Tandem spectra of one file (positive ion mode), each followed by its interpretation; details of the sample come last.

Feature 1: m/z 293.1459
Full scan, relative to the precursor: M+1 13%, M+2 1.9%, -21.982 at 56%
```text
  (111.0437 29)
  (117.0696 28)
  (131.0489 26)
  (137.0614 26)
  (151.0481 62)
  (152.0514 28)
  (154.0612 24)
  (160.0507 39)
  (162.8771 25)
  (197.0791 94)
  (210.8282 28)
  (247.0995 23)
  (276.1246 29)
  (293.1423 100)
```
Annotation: Ion formula probably C13H22N2NaO4+. Another ion of the same compound would help confirm this. Retention time: 273 s. Energy setting: 15.

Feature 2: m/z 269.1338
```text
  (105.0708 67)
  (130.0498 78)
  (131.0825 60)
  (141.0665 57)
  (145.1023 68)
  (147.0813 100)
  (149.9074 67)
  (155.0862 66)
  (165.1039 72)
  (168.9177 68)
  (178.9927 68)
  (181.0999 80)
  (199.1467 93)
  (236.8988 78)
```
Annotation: Low-mass fragments fit 145.1023 C11H13+, 105.0708 C8H9+. The spectrum may be mixed. Retention time: 278 s. Energy setting: 15.

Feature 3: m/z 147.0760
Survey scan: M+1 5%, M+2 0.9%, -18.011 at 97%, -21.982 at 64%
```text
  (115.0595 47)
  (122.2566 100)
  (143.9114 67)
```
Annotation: Ion formula probably C5H11N2O3+. A better scan would help confirm this. Some main peaks are unassigned, so the spectrum may be mixed. Retention time: 270 s. Energy setting: 15.

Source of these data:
Mass spectrometer: Waters SYNAPT G2-S
